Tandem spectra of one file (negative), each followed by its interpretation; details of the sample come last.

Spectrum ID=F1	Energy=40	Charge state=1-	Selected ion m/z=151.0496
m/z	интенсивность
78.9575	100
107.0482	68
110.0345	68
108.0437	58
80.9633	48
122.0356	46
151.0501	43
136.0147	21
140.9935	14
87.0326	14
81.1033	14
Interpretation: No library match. No confident formula. Mass differences fit HNCO to 108.0437. Small ions: 122.0356 C5H4N3O-. Eluted at 2.8 min.

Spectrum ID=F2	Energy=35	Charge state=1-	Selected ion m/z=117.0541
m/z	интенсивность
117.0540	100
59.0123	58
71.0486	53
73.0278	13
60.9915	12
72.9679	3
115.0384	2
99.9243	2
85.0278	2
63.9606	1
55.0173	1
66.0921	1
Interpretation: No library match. No confident formula. Mass differences fit CH2O2 to 71.0486, C4H8 to 60.9915. Eluted at 2.9 min.

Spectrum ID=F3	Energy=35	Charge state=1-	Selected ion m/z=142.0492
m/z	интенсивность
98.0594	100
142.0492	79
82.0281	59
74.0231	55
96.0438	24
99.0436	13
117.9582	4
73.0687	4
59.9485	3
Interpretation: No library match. No confident formula. Mass differences fit HNCO to 99.0436, CO2 to 98.0594, CH2O2 to 96.0438, C2H4O2 to 82.0281. Eluted at 2.9 min.

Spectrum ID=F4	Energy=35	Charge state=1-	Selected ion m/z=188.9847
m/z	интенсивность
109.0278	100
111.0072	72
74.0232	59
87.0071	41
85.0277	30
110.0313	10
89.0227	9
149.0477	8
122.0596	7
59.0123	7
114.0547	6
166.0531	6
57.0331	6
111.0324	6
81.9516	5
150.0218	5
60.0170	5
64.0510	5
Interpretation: Ion formula probably C6H5O5S-. The call may need more than this one scan. Some main peaks are unassigned, so the spectrum may be mixed. Eluted at 2.9 min.

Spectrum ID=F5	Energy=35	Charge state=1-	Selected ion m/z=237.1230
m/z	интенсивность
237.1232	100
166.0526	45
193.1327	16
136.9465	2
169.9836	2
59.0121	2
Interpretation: Ion formula probably C12H17N2O3-. A better scan would help confirm this. Eluted at 2.9 min.

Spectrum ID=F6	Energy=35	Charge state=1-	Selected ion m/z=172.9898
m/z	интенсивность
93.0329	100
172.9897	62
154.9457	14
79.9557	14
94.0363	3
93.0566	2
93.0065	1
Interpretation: The ion is C6H5O4S-. A better scan would help confirm this. Some main peaks are unassigned, so the spectrum may be mixed. Eluted at 3.0 min.

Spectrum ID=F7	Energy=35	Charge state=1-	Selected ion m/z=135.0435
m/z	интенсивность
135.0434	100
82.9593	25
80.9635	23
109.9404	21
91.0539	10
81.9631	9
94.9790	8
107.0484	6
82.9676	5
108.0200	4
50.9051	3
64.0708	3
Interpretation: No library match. No confident formula. Mass differences fit CO to 107.0484, CO2 to 91.0539. Small ions: 108.0200 C4H2N3O-. Eluted at 3.0 min.

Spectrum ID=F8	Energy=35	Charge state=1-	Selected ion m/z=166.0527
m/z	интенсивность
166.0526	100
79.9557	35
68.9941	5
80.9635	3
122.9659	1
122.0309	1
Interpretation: Likely inorganic or metal-containing ion. A better scan would help confirm this. (p = 0.78). Eluted at 3.0 min.

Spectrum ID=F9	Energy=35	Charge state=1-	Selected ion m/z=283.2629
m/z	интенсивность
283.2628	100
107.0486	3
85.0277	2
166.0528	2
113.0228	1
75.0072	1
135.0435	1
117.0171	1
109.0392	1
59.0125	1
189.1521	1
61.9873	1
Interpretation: Ion formula probably C18H35O2-. Eluted at 3.0 min.

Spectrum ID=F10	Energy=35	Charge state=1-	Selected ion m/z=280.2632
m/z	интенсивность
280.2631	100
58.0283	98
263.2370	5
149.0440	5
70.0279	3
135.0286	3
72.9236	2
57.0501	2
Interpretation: The ion is C18H34NO-. Eluted at 3.1 min.

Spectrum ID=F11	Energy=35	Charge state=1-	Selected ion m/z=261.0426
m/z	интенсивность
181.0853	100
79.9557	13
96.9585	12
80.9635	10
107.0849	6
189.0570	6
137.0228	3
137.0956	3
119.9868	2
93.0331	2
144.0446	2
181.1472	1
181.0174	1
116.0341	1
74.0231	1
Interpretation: Ion formula probably C10H13O6S-. Eluted at 3.1 min.

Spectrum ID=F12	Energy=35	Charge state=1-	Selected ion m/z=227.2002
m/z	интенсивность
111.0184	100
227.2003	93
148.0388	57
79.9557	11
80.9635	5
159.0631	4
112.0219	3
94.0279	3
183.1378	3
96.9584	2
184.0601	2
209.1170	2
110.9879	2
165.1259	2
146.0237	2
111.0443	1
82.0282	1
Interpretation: Ion formula probably C14H27O2-. A better scan would help confirm this. Some main peaks are unassigned, so the spectrum may be mixed. The spectrum may be mixed. Eluted at 3.2 min.

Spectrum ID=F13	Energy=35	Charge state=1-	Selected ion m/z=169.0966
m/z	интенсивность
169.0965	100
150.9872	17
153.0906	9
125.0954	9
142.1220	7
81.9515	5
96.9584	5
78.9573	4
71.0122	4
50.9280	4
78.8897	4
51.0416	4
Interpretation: Ion formula probably C8H13N2O2-. The call may need more than this one scan. Eluted at 3.2 min.

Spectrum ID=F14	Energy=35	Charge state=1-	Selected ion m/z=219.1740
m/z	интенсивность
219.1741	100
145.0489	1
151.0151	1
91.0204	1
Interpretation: Ion formula probably C15H23O-. Eluted at 3.2 min.

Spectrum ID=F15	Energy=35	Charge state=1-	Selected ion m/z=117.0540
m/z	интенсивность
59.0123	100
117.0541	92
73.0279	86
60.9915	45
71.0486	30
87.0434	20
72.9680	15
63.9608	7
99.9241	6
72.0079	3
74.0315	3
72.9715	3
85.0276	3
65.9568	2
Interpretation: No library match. No confident formula. Mass differences fit CH2O to 87.0434, CH2O2 to 71.0486, C4H8 to 60.9915. Eluted at 3.3 min.

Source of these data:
Organism or sample type: Mus musculus
Mass spectrometer: Thermo Q Exactive Orbitrap
Treatment: 13C-glucose infusion of dam for 3 hours
Health: normal pregnancy (euglycemic)
Material: maternal serum
Genotype: wild type dam
Time: embryonic day 18
Run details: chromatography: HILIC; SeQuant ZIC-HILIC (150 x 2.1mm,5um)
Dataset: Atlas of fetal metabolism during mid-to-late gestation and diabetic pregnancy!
